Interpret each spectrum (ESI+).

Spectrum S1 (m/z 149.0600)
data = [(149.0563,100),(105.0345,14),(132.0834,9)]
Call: Best ion formula, uncertain: C9H9O2+. May be an in-source fragment. Observed at 6.3 min.
Peak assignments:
m/z 105.0345 C7H5O+ (C2H4O lost)

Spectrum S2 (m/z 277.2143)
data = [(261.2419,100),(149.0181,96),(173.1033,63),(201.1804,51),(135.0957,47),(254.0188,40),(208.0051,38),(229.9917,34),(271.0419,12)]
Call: The ion is C16H30NaO2+. Another ion of the same compound would help confirm this. Some main peaks are unassigned, so the spectrum may be mixed. Observed at 3.4 min.

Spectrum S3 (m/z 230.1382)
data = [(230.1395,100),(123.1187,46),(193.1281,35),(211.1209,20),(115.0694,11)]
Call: Best ion formula, uncertain: C11H20NO4+. Observed at 9.4 min.

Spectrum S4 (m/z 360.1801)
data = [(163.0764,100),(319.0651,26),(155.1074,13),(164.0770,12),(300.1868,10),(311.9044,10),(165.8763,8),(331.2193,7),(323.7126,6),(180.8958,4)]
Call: Best ion formula, uncertain: C20H26NO5+. Observed at 4.7 min.
Peak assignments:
m/z 155.1074 C9H15O2+
m/z 163.0764 C10H11O2+ (C10H15NO3 lost)

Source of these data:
Mass spectrometer: maXis
Run type: blank
Project: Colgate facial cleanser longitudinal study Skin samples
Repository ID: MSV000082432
